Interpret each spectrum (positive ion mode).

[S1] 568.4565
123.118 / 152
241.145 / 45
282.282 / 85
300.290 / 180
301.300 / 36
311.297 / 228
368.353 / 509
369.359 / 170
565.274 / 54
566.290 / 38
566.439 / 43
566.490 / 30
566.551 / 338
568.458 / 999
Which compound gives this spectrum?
C33H62NO6+; most likely C33H61NO6 as [M+H]+. No structure assigned. This scan alone may not settle the call. (p = 0.77). Observed at 9.6 min.
Peaks:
- 123.118 = C9H15+
- 241.145 = C13H21O4+
- 300.290 = C18H38NO2+
- 311.297 = C20H39O2+
- 368.353 = C23H46NO2+
- 568.458 = C33H62NO6+ precursor
Structure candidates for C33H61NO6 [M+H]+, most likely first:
- CCCCCCCCCCCCCCCCCC(=O)OCCN1C(C)(C)CC(OC(=O)CCC(=O)O)CC1(C)C (in silico) 0.15
- not listed 0.85

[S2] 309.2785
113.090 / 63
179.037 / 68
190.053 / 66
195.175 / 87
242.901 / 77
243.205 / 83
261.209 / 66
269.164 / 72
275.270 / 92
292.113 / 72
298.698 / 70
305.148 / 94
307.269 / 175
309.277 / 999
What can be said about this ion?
Ion formula probably C20H37O2+. This scan alone may not settle the call. Observed at 9.5 min.

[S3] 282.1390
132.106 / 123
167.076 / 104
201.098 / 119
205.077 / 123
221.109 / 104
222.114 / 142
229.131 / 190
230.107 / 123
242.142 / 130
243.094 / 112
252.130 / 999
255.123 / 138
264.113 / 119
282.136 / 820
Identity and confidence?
Neutral losses: CH2O to 252.130. Formula: undetermined. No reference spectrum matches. Observed at 9.5 min.

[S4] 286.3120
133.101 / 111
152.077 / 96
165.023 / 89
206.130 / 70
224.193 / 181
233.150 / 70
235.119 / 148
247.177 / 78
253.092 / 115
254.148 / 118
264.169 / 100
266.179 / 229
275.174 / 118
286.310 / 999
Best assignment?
Ion formula probably C18H40NO+. This scan alone may not settle the call. Observed at 9.5 min.

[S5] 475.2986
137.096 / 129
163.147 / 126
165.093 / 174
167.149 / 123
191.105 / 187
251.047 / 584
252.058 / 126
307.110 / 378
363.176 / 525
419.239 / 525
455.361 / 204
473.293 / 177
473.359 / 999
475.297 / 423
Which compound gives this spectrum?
Composition C28H44O4P+; not identified further. This scan alone may not settle the call. Observed at 9.7 min.

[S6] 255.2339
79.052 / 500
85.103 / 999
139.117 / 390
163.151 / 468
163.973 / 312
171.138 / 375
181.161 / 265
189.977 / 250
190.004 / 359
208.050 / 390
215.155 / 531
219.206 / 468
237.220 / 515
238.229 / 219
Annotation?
Composition C16H31O2+; not identified further. This scan alone may not settle the call. Much of the strong signal is not assigned to this ion. Observed at 9.6 min.

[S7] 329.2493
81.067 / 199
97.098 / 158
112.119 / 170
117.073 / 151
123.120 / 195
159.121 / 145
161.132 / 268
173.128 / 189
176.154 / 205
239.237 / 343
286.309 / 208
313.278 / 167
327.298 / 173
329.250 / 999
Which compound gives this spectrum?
Ion formula probably C22H33O2+. This scan alone may not settle the call. Much of the strong signal is not assigned to this ion. Observed at 9.7 min.

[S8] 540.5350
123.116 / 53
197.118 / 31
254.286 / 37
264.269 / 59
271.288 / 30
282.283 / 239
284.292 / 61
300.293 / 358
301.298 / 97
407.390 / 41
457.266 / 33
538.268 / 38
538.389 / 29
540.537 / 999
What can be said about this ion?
Ion formula probably C34H70NO3+. This scan alone may not settle the call. Observed at 9.5 min.

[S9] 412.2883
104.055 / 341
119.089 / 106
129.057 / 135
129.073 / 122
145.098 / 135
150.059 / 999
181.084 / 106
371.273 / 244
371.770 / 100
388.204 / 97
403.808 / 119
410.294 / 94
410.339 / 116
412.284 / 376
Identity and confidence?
Tentatively the lipid FA 18:2 amide of methionine (C23H41NO3S, [M+H]+). (p = 0.58). Observed at 9.5 min.
Peaks:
- 119.089 = C6H15S+
- 129.073 = C7H13S+
- 150.059 = C5H12NO2S+
- 181.084 = C10H13O3+
- 412.284 = C23H42NO3S+ precursor

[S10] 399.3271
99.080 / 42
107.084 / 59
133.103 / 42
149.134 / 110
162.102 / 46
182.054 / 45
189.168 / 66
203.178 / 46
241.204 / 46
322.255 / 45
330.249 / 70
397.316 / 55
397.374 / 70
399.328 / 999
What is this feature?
Ion formula probably C27H43O2+. This scan alone may not settle the call. Observed at 9.6 min.

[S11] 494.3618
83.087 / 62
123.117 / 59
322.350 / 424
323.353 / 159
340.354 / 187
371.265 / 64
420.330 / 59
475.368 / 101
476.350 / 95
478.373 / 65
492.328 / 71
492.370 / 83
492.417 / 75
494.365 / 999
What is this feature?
Tentatively the lipid LPE O-20:1 (C25H52NO6P, [M+H]+). This scan alone may not settle the call. (p = 0.69). Observed at 9.6 min.
Peaks:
- 83.087 = C6H11+
- 123.117 = C9H15+
- 322.350 = C22H44N+ loss of C3H9O6P
- 340.354 = C22H46NO+ loss of C3H7O5P
- 476.350 = C25H51NO5P+ loss of H2O
- 494.365 = C25H53NO6P+ precursor

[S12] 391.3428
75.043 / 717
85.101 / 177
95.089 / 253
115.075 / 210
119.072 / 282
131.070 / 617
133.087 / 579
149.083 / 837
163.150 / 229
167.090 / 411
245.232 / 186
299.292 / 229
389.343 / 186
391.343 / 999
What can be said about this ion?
Small ions: 85.101 C6H13+, 75.043 C3H7O2+. Formula: undetermined. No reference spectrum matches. Observed at 9.6 min.

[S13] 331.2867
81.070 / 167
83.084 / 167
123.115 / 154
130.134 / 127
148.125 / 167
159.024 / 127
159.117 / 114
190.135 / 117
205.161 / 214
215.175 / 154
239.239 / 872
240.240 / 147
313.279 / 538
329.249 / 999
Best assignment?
Ion formula probably C19H39O4+. Observed at 9.7 min.

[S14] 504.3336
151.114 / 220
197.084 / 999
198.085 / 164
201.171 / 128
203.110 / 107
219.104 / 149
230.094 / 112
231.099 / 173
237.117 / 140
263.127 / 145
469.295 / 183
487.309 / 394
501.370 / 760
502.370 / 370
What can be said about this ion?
Ion formula probably C29H46NO6+. This ion alone may not settle the call. (p = 0.90). Observed at 9.7 min.
Peaks:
- 263.127 = C15H19O4+
- 469.295 = C29H41O5+ loss of H2O + NH3
- 487.309 = C29H43O6+ loss of NH3

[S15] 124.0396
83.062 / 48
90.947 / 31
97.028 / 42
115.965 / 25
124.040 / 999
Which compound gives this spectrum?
Ion formula probably C6H6NO2+. Observed at 9.5 min.

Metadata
Species: Mus musculus
Acquired on: maXis
Preparation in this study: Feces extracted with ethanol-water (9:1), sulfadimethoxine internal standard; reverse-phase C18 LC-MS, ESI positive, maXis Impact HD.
Extract: ethanol-water (9:1)
Antibiotics: none
Genotype: Rag1 knockout
Strain: C57Bl/6
Material: feces
Method: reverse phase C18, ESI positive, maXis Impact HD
Time: 11 months
Treatment: high-fat diet
Health: NASH, obese, no b or t cells
Dataset: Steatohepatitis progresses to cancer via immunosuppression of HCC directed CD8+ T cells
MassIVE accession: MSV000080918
